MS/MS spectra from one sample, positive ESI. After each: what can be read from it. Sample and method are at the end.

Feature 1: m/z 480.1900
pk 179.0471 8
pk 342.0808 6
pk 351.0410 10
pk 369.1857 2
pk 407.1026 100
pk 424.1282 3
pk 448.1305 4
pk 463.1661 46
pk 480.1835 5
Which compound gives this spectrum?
Candidate ion formulas, none certain: C25H32NNaO5P+ (score 0.89, explains 72%). If right, neutral C25H32NO5P, [M+Na]+. Under C25H32NNaO5P+: peaks explained: 463.1661 C25H29NaO5P+, 407.1026 C21H21NaO5P+, 351.0410 C17H13NaO5P+. Observed at 265 s.

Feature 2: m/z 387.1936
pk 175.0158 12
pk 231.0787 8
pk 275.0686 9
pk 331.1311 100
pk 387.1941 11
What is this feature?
Neutral losses: C4H8 to 331.1311. Candidate ion formulas, none certain: C19H32O6P+ (score 0.60, explains 100%); C24H28NaO3+ (score 0.09, explains 100%). Under C19H32O6P+: main product ions: 331.1311 C15H24O6P+, 275.0686 C11H16O6P+, 231.0787 C10H16O4P+, 175.0158 C6H8O4P+. Observed at 267 s.

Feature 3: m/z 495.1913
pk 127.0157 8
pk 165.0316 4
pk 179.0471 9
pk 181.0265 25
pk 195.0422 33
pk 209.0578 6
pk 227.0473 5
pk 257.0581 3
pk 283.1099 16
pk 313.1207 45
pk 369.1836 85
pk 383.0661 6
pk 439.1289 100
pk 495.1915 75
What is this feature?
Neutral losses: C4H8 to 439.1289. Candidate ion formulas, none certain: C21H37O9P2+ (score 0.84, explains 100%). If right, neutral C21H36O9P2, [M+H]+. Under C21H37O9P2+: fragments: 439.1289 C17H29O9P2+, 383.0661 C13H21O9P2+, 369.1836 C19H30O5P+, 313.1207 C15H22O5P+, 283.1099 C14H20O4P+, 227.0473 C10H12O4P+, 209.0578 C7H14O5P+, 195.0422 C6H12O5P+, 181.0265 C5H10O5P+, 179.0471 C6H12O4P+, 127.0157 C2H8O4P+. Observed at 275 s.

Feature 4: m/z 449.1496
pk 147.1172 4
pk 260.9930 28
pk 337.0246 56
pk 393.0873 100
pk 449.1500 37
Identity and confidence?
Neutral losses: C4H8 to 393.0873. Candidate ion formulas, none certain: C19H31O8P2+ (score 0.44, explains 100%); C24H27NaO5P+ (score 0.10, explains 100%). Observed at 300 s.

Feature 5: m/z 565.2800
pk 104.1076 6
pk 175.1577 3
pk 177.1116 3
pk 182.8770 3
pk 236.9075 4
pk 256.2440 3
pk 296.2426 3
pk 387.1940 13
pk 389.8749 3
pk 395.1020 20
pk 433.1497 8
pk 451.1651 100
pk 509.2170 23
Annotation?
Neutral losses: C4H8 to 509.2170. Fragments with one fitting formula: 104.1076 C5H14NO+. Observed at 304 s.

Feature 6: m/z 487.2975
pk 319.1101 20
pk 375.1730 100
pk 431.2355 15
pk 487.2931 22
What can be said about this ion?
Tentatively CC(C)(C)c1cc2c(c(C(C)(C)C)c1)OP(=O)(O)Oc1c(cc(C(C)(C)C)cc1C(C)(C)C)C2 (C29H43O4P, [M+H]+). Observed at 306 s.
Possible structures for C29H43O4P [M+H]+ (probability): CC(C)(C)c1cc2c(c(C(C)(C)C)c1)OP(=O)(O)Oc1c(cc(C(C)(C)C)cc1C(C)(C)C)C2 0.54; CC(C)(C)c1ccc2c(C(C)(C)C)c1Cc1c(C(C)(C)C)ccc(c1C(C)(C)C)OP(=O)(O)O2 0.04; COP1(=O)Oc2c(cc(C(C)(C)C)cc2C(C)(C)C)-c2cc(C(C)(C)C)cc(C(C)(C)C)c2O1 0.04; CC(C)(C)c1cc2c(c(C(C)(C)C)c1)Cc1c(cc(C(C)(C)C)cc1C(C)(C)C)OP(=O)(O)O2 0.04; none of these 0.34
Peak assignments: 487.2931: C29H44O4P+ (precursor); 431.2355: C25H36O4P+; 375.1730: C21H28O4P+; 319.1101: C17H20O4P+

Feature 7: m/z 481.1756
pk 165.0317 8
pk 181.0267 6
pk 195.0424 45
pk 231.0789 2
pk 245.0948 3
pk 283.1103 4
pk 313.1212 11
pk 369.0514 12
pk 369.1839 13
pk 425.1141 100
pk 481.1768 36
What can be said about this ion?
Neutral losses: C4H8 to 425.1141. Candidate ion formulas, none certain: C20H35O9P2+ (score 0.39, explains 100%); C25H31NaO6P+ (score 0.19, explains 100%). Observed at 307 s.

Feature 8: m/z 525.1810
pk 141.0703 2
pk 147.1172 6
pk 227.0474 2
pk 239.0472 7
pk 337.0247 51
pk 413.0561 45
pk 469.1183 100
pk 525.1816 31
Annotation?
Tentative composition C25H35O8P2+. Observed at 309 s.
Possible structures for C25H34O8P2 [M+H]+ (probability): CC(C)(C)c1ccc(OP2(=O)OCC3(COP(=O)(Oc4ccccc4)OC3)CO2)c(C(C)(C)C)c1 (in silico) 0.13; none of these 0.87
Peak assignments: 525.1816: C25H35O8P2+ (precursor); 469.1183: C21H27O8P2+; 413.0561: C17H19O8P2+; 337.0247: C11H15O8P2+; 239.0472: C11H12O4P+; 147.1172: C11H15+

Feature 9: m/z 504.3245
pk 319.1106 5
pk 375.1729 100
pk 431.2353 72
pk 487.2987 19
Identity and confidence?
Tentative composition C29H47NO4P+. Observed at 314 s.
Possible structures for C29H43O4P [M+NH4]+ (probability): CC(C)(C)c1cc2c(c(C(C)(C)C)c1)OP(=O)(O)Oc1c(cc(C(C)(C)C)cc1C(C)(C)C)C2 0.47; none of these 0.53
Peak assignments: 487.2987: C29H44O4P+; 431.2353: C25H36O4P+; 375.1729: C21H28O4P+; 319.1106: C17H20O4P+

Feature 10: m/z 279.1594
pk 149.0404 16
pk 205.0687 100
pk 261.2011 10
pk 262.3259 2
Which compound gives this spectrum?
Composition C16H23O4+; not identified further. This scan alone may not settle the call. Some main peaks are unassigned, so the spectrum may be mixed. Observed at 316 s.

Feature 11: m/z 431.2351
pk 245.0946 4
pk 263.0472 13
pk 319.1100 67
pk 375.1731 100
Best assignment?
Neutral losses: C4H8 to 375.1731. Candidate ion formulas, none certain: C25H36O4P+ (score 0.43, explains 100%). Observed at 322 s.

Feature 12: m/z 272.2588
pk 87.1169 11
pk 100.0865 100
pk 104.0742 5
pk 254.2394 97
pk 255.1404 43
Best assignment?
Composition C16H34NO2+; not identified further. Observed at 327 s.

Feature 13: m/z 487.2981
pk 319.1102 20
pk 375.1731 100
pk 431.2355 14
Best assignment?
Tentatively CC(C)(C)c1cc2c(c(C(C)(C)C)c1)OP(=O)(O)Oc1c(cc(C(C)(C)C)cc1C(C)(C)C)C2 (C29H43O4P, [M+H]+). Likely class: Organic phosphoric acids and derivatives. Observed at 343 s.
Possible structures for C29H43O4P [M+H]+ (probability): CC(C)(C)c1cc2c(c(C(C)(C)C)c1)OP(=O)(O)Oc1c(cc(C(C)(C)C)cc1C(C)(C)C)C2 0.54; CC(C)(C)c1ccc2c(C(C)(C)C)c1Cc1c(C(C)(C)C)ccc(c1C(C)(C)C)OP(=O)(O)O2 0.04; COP1(=O)Oc2c(cc(C(C)(C)C)cc2C(C)(C)C)-c2cc(C(C)(C)C)cc(C(C)(C)C)c2O1 0.04; CC(C)(C)c1cc2c(c(C(C)(C)C)c1)Cc1c(cc(C(C)(C)C)cc1C(C)(C)C)OP(=O)(O)O2 0.04; none of these 0.34
Peak assignments: 431.2355: C25H36O4P+; 375.1731: C21H28O4P+; 319.1102: C17H20O4P+

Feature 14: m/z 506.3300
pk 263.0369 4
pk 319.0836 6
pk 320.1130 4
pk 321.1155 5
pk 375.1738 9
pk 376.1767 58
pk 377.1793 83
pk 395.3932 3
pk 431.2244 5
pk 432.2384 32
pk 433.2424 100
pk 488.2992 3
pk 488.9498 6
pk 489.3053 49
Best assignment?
Tentative composition C29H47NO4P+. What was isolated is the M+2 isotope of that ion. Observed at 346 s.

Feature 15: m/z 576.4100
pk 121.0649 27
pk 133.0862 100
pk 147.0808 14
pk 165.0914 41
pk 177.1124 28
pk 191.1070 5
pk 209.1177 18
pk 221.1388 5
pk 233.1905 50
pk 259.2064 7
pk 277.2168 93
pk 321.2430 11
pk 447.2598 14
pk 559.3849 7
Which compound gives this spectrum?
Tentatively Anapoe-X-114, CC(C)(C)CC(C)(C)c1ccc(OCCOCCOCCOCCOCCOCCOCCOCCO)cc1 (C30H54O9, [M+NH4]+). Observed at 351 s.
Possible structures for C30H54O9 [M+NH4]+ (probability): Anapoe-X-114, CC(C)(C)CC(C)(C)c1ccc(OCCOCCOCCOCCOCCOCCOCCOCCO)cc1 0.61; none of these 0.39
Peak assignments: 559.3849: C30H55O9+; 447.2598: C22H39O9+; 277.2168: C18H29O2+; 259.2064: C18H27O+; 233.1905: C16H25O+; 221.1388: C10H21O5+; 209.1177: C12H17O3+; 191.1070: C12H15O2+; 177.1124: C8H17O4+; 165.0914: C10H13O2+; 147.0808: C10H11O+; 133.0862: C6H13O3+; 121.0649: C8H9O+

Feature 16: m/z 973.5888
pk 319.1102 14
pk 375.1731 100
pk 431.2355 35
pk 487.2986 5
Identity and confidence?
Tentative composition C58H87O8P2+. Observed at 358 s.
Possible structures for C29H43O4P [2M+H]+ (probability): CC(C)(C)c1cc2c(c(C(C)(C)C)c1)OP(=O)(O)Oc1c(cc(C(C)(C)C)cc1C(C)(C)C)C2 0.30; none of these 0.70
Peak assignments: 487.2986: C29H44O4P+; 431.2355: C25H36O4P+; 375.1731: C21H28O4P+; 319.1102: C17H20O4P+

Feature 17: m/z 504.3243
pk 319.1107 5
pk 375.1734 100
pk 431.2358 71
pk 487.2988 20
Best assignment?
Tentative composition C29H47NO4P+. Observed at 362 s.
Possible structures for C29H43O4P [M+NH4]+ (probability): CC(C)(C)c1cc2c(c(C(C)(C)C)c1)OP(=O)(O)Oc1c(cc(C(C)(C)C)cc1C(C)(C)C)C2 0.47; none of these 0.53
Peak assignments: 487.2988: C29H44O4P+; 431.2358: C25H36O4P+; 375.1734: C21H28O4P+; 319.1107: C17H20O4P+

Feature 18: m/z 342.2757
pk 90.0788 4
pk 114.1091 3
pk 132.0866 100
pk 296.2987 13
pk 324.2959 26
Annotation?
Composition C18H36N3O3+; not identified further. This scan alone may not settle the call. Observed at 367 s.

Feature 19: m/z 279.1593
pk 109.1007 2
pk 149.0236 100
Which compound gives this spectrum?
[M+H]+ of C16H22O4; a weak lead is Dibutyl phthalate, CCCCOC(=O)c1ccccc1C(=O)OCCCC or something close to it. Likely class: Benzene and substituted derivatives. Observed at 368 s.
Possible structures for C16H22O4 [M+H]+ (probability): Dibutyl phthalate, CCCCOC(=O)c1ccccc1C(=O)OCCCC 0.34; Octyl hydrogen phthalate, CCCCCCCCOC(=O)c1ccccc1C(=O)O 0.06; Diisobutyl phthalate, CC(C)COC(=O)c1ccccc1C(=O)OCC(C)C 0.05; none of these 0.55
Peak assignments: 149.0236: C8H5O3+

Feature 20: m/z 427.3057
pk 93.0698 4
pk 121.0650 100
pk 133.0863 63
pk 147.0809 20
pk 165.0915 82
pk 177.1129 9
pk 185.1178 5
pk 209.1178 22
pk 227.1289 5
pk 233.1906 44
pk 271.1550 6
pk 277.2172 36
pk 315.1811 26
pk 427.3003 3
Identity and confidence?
Tentatively CC(C)(C)CC(C)(C)c1ccc(OCCOCCOCCOCCOCCO)cc1 (C24H42O6, [M+H]+). Likely class: Benzene and substituted derivatives. Observed at 370 s.
Possible structures for C24H42O6 [M+H]+ (probability): CC(C)(C)CC(C)(C)c1ccc(OCCOCCOCCOCCOCCO)cc1 0.69; CCCCCC(C)(C)c1ccc(OCCOCCOCCOCCOCCO)cc1 0.04; none of these 0.27
Peak assignments: 315.1811: C16H27O6+; 277.2172: C18H29O2+; 271.1550: C14H23O5+; 233.1906: C16H25O+; 227.1289: C12H19O4+; 209.1178: C12H17O3+; 185.1178: C10H17O3+; 165.0915: C10H13O2+; 147.0809: C10H11O+; 121.0650: C8H9O+

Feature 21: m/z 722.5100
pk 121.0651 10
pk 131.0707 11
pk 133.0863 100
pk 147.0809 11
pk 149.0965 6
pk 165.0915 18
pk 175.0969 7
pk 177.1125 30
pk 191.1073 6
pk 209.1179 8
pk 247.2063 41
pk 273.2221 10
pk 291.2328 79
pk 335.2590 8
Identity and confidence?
Fragments with one fitting formula: 165.0915 C10H13O2+, 149.0965 C10H13O+, 133.0863 C6H13O3+, 131.0707 C6H11O3+, 121.0651 C8H9O+. Candidate ion formulas, none certain: C43H68N3O6+ (score 0.27, explains 97%); C41H73NO7P+ (score 0.27, explains 97%); C39H74NNaO7P+ (score 0.10, explains 97%). Observed at 375 s.

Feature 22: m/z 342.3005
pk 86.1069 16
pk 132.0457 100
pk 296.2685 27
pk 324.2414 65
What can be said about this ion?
Composition C20H40NO3+; not identified further. This scan alone may not settle the call. Observed at 377 s.

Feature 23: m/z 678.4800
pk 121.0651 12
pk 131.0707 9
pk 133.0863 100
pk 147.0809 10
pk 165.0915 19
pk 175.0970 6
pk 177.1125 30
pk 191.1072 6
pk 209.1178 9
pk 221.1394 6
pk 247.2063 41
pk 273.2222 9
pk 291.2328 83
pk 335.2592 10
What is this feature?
[M+NH4]+ of C35H64O11; a weak lead is CCCCCCCCCc1ccc(OCCOCCOCCOCCOCCOCCOCCOCCOCCOCCO)cc1 or something close to it. Observed at 381 s.
Possible structures for C35H64O11 [M+NH4]+ (probability): CCCCCCCCCc1ccc(OCCOCCOCCOCCOCCOCCOCCOCCOCCOCCO)cc1 0.34; CC(C)CC(C)CC(C)c1ccc(OCCOCCOCCOCCOCCOCCOCCOCCOCCOCCO)cc1 0.06; CCC(C)CCC(CC)c1ccc(OCCOCCOCCOCCOCCOCCOCCOCCOCCOCCO)cc1 0.06; CCCCCCC(C)(C)c1ccc(OCCOCCOCCOCCOCCOCCOCCOCCOCCOCCO)cc1 0.04; CC(C)CCCCCCc1ccc(OCCOCCOCCOCCOCCOCCOCCOCCOCCOCCO)cc1 0.03; none of these 0.47
Peak assignments: 335.2592: C21H35O3+; 291.2328: C19H31O2+; 273.2222: C19H29O+; 247.2063: C17H27O+; 221.1394: C10H21O5+; 209.1178: C12H17O3+; 191.1072: C12H15O2+; 177.1125: C8H17O4+; 175.0970: C8H15O4+; 165.0915: C10H13O2+; 147.0809: C10H11O+; 133.0863: C6H13O3+; 131.0707: C6H11O3+; 121.0651: C8H9O+

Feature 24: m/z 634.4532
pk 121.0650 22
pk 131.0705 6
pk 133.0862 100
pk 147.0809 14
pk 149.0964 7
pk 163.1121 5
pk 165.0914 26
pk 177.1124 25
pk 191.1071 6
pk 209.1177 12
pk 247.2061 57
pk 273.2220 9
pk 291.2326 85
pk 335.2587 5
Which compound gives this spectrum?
Tentatively Nonoxynol-9, CCCCCCCCCc1ccc(OCCOCCOCCOCCOCCOCCOCCOCCOCCO)cc1 (C33H60O10, [M+NH4]+). Observed at 386 s.
Possible structures for C33H60O10 [M+NH4]+ (probability): Nonoxynol-9, CCCCCCCCCc1ccc(OCCOCCOCCOCCOCCOCCOCCOCCOCCO)cc1 0.52; CCC(C)CCC(CC)c1ccc(OCCOCCOCCOCCOCCOCCOCCOCCOCCO)cc1 0.07; CCC(C)CC(C)(CC)c1ccc(OCCOCCOCCOCCOCCOCCOCCOCCOCCO)cc1 0.06; CCCCCCC(C)(C)c1ccc(OCCOCCOCCOCCOCCOCCOCCOCCOCCO)cc1 0.05; none of these 0.30
Peak assignments: 335.2587: C21H35O3+; 291.2326: C19H31O2+; 273.2220: C19H29O+; 247.2061: C17H27O+; 209.1177: C12H17O3+; 191.1071: C12H15O2+; 177.1124: C8H17O4+; 165.0914: C10H13O2+; 163.1121: C11H15O+; 149.0964: C10H13O+; 147.0809: C10H11O+; 133.0862: C6H13O3+; 131.0705: C6H11O3+; 121.0650: C8H9O+

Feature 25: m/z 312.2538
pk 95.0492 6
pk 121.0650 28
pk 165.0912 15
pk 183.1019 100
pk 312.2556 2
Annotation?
Tentatively NP-40, CC(C)(C)CC(C)(C)c1ccc(OCCOCCO)cc1 (C18H30O3, [M+NH4]+). Observed at 387 s.
Possible structures for C18H30O3 [M+NH4]+ (probability): NP-40, CC(C)(C)CC(C)(C)c1ccc(OCCOCCO)cc1 0.50; none of these 0.50
Peak assignments: 312.2556: C18H34NO3+ (precursor); 183.1019: C10H15O3+; 165.0912: C10H13O2+; 121.0650: C8H9O+; 95.0492: C6H7O+

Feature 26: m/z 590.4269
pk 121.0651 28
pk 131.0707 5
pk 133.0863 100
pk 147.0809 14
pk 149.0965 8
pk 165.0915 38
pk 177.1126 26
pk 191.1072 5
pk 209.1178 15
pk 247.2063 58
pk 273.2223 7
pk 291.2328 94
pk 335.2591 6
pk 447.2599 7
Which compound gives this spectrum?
[M+NH4]+ of C31H56O9; a weak lead is CCCCCCCCCc1ccc(OCCOCCOCCOCCOCCOCCOCCOCCO)cc1 or something close to it. Observed at 389 s.
Possible structures for C31H56O9 [M+NH4]+ (probability): CCCCCCCCCc1ccc(OCCOCCOCCOCCOCCOCCOCCOCCO)cc1 0.32; CCCCCCC(C)(C)c1ccc(OCCOCCOCCOCCOCCOCCOCCOCCO)cc1 0.06; CCC(C)CCC(CC)c1ccc(OCCOCCOCCOCCOCCOCCOCCOCCO)cc1 0.04; CCCCC(CCCC)c1ccc(OCCOCCOCCOCCOCCOCCOCCOCCO)cc1 0.04; CCCCCC(C)(CC)c1ccc(OCCOCCOCCOCCOCCOCCOCCOCCO)cc1 0.03; none of these 0.51
Peak assignments: 447.2599: C22H39O9+; 291.2328: C19H31O2+; 273.2223: C19H29O+; 247.2063: C17H27O+; 209.1178: C12H17O3+; 191.1072: C12H15O2+; 165.0915: C10H13O2+; 149.0965: C10H13O+; 147.0809: C10H11O+; 131.0707: C6H11O3+; 121.0651: C8H9O+

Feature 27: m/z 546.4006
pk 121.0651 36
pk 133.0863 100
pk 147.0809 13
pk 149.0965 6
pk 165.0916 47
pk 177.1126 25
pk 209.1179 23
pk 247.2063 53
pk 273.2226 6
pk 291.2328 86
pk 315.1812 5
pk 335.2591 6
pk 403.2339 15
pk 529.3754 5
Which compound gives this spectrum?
[M+NH4]+ of C29H52O8; a weak lead is CCCCCCCCCc1ccc(OCCOCCOCCOCCOCCOCCOCCO)cc1 or something close to it. Observed at 395 s.
Possible structures for C29H52O8 [M+NH4]+ (probability): CCCCCCCCCc1ccc(OCCOCCOCCOCCOCCOCCOCCO)cc1 0.21; CCCCCCC(C)(C)c1ccc(OCCOCCOCCOCCOCCOCCOCCO)cc1 0.17; none of these 0.62
Peak assignments: 529.3754: C29H53O8+; 403.2339: C20H35O8+; 315.1812: C16H27O6+; 291.2328: C19H31O2+; 273.2226: C19H29O+; 247.2063: C17H27O+; 209.1179: C12H17O3+; 165.0916: C10H13O2+; 149.0965: C10H13O+; 147.0809: C10H11O+; 121.0651: C8H9O+

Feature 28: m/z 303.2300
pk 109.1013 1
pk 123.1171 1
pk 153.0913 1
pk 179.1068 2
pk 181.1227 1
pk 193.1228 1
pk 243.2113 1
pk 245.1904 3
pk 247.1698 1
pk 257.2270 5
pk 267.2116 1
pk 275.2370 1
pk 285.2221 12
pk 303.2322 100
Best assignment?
Tentative composition C20H31O2+. Observed at 399 s.
Peak assignments: 303.2322: C20H31O2+ (precursor); 285.2221: C20H29O+; 275.2370: C19H31O+; 267.2116: C20H27+; 257.2270: C19H29+; 247.1698: C16H23O2+; 245.1904: C17H25O+; 243.2113: C18H27+; 193.1228: C12H17O2+; 181.1227: C11H17O2+; 179.1068: C11H15O2+; 153.0913: C9H13O2+; 123.1171: C9H15+; 109.1013: C8H13+

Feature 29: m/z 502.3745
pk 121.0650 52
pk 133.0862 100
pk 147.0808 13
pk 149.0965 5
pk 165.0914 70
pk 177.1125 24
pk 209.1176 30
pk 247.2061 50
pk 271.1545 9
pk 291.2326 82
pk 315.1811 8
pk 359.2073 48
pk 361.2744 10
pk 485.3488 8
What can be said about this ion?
[M+NH4]+ of C27H48O7; a weak lead is CCCCCCCCCc1ccc(OCCOCCOCCOCCOCCOCCO)cc1 or something close to it. Observed at 401 s.
Possible structures for C27H48O7 [M+NH4]+ (probability): CCCCCCCCCc1ccc(OCCOCCOCCOCCOCCOCCO)cc1 0.37; CCCCCCC(C)(C)c1ccc(OCCOCCOCCOCCOCCOCCO)cc1 0.29; CCC(C)CCC(CC)c1ccc(OCCOCCOCCOCCOCCOCCO)cc1 0.04; none of these 0.30
Peak assignments: 485.3488: C27H49O7+; 359.2073: C18H31O7+; 315.1811: C16H27O6+; 271.1545: C14H23O5+; 247.2061: C17H27O+; 209.1176: C12H17O3+; 165.0914: C10H13O2+; 149.0965: C10H13O+; 147.0808: C10H11O+; 121.0650: C8H9O+

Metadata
Acquired on: LTQ Velos ETD
Sample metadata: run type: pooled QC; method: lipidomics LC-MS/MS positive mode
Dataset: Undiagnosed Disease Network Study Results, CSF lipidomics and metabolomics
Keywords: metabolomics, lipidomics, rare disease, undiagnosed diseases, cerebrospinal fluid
